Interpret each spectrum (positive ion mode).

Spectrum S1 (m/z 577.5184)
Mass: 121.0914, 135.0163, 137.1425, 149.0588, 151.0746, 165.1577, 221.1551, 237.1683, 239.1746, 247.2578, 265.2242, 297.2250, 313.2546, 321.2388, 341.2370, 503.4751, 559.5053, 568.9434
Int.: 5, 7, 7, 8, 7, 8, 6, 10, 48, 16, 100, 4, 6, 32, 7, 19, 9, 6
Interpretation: The ion is C37H69O4+. This scan alone may not settle the call. Some main peaks are unassigned, so the spectrum may be mixed. RT 63.1 min.

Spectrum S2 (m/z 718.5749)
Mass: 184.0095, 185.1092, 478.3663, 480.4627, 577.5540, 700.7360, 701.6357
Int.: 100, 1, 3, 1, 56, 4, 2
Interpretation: Tentative composition C40H81NO7P+. This scan alone may not settle the call. Some main peaks are unassigned, so the spectrum may be mixed. RT 63.2 min.

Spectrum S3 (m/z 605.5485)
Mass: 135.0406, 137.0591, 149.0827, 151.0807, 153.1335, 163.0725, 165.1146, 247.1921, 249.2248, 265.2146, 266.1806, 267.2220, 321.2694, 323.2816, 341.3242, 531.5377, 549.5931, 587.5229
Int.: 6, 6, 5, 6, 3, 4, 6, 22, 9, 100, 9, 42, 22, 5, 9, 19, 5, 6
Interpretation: The ion is C39H73O4+. This scan alone may not settle the call. RT 63.4 min.

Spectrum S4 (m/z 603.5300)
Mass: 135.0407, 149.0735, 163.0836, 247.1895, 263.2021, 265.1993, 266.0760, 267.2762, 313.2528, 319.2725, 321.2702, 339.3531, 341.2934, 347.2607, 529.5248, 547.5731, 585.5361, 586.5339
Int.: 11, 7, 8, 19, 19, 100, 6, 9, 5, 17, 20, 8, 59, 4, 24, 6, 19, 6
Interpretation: Tentative composition C39H71O4+. This scan alone may not settle the call. Some main peaks are unassigned, so the spectrum may be mixed. RT 63.6 min.

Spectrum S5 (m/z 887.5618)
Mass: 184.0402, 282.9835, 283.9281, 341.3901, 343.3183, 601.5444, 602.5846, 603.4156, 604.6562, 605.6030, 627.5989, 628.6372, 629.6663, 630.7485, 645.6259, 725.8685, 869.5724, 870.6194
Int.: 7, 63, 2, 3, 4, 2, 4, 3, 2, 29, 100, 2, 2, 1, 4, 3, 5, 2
ann: -, -, -, -, -, -, -, -, -, C44H77+, -, -, -, -, -, -, -, -
Interpretation: Likely formula C45H85O13P ([M+Na]+, ion C45H85NaO13P+). This scan alone may not settle the call. Confidence 0.93. RT 63.8 min.

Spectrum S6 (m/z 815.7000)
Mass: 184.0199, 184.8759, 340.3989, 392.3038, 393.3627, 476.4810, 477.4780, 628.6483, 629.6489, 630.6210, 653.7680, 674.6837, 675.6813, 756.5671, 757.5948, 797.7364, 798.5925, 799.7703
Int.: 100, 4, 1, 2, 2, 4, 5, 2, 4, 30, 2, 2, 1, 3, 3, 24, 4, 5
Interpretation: Tentative composition C47H96N2O6P+. This scan alone may not settle the call. RT 63.8 min.

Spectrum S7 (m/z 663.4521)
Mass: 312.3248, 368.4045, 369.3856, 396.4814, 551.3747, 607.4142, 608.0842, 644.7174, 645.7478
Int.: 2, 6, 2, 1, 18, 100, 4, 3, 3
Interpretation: Tentative composition C42H64O4P+. This scan alone may not settle the call. RT 63.9 min.

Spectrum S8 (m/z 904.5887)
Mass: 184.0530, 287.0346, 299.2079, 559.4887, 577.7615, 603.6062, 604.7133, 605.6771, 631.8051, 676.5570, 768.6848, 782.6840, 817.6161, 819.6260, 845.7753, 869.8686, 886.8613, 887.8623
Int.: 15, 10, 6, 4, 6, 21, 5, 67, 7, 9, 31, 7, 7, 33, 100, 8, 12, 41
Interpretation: Tentative composition C47H87NO13P+. Some main peaks are unassigned, so the spectrum may be mixed. RT 64.0 min.

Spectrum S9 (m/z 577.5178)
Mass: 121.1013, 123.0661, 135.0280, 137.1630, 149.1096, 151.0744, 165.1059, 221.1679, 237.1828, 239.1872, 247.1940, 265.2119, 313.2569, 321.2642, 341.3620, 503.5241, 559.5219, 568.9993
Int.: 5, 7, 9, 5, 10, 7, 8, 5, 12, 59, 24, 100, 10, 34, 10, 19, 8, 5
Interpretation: The ion is C37H69O4+. This scan alone may not settle the call. Some main peaks are unassigned, so the spectrum may be mixed. RT 64.2 min.

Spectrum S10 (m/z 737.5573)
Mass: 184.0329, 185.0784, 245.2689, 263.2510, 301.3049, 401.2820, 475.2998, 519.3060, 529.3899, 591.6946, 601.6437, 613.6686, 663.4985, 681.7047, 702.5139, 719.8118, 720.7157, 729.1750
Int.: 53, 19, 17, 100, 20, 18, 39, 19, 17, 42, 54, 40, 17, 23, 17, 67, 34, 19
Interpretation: Tentative composition C42H78N2O6P+. This scan alone may not settle the call. RT 64.2 min.

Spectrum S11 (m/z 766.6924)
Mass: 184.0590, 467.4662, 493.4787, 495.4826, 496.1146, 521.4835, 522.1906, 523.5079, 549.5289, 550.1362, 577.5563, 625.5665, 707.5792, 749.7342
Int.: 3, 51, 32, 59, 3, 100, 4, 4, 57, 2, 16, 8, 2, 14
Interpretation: Tentative composition C47H92NO6+. This scan alone may not settle the call. RT 64.3 min.

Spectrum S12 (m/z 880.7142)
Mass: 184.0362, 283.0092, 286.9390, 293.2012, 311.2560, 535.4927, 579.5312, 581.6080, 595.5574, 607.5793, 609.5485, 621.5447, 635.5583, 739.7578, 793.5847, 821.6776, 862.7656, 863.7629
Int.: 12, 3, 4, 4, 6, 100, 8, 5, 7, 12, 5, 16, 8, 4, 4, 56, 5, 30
ann: C4H11NO5P+, -, -, -, -, -, C37H71O4+, -, -, C43H75O+, -, -, -, -, -, C50H94O6P+ (C2H5NO lost), -, -
Interpretation: Tentative composition C52H99NO7P+. Confidence 0.58. RT 64.5 min.

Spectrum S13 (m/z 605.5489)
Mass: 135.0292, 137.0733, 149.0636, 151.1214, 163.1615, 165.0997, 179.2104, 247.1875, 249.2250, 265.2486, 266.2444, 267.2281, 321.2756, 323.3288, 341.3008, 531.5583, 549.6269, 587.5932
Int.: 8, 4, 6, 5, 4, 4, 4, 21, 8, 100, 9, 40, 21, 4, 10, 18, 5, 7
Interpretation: Tentative composition C39H73O4+. Some main peaks are unassigned, so the spectrum may be mixed. RT 64.6 min.

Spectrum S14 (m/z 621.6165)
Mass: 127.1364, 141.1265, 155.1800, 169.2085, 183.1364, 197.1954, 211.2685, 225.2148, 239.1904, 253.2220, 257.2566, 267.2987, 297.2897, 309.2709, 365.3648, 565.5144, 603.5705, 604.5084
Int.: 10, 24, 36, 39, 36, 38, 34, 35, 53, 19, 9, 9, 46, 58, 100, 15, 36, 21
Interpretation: Tentative composition C41H81O3+. This scan alone may not settle the call. Some main peaks are unassigned, so the spectrum may be mixed. RT 64.6 min.

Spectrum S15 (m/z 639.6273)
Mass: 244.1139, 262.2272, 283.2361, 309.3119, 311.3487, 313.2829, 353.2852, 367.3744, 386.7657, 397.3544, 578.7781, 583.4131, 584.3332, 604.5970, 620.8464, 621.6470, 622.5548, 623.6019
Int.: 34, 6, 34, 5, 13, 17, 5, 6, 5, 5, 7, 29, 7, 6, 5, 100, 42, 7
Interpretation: Tentative composition C41H83O4+. This scan alone may not settle the call. Some main peaks are unassigned, so the spectrum may be mixed. RT 64.8 min.

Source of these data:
Organism: Homo sapiens
Acquired on: LTQ Orbitrap Velos
Preparation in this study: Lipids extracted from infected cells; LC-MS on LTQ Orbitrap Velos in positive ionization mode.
Dose: MOI 5
Strain: 2B4
Material: cells
Method: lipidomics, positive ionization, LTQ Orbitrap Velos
Time: 48 h post-infection
Treatment: icSARS-CoV infection
Title: Lipidomics charactarization of SARS infected 2B4 cells positive ionization
Accession: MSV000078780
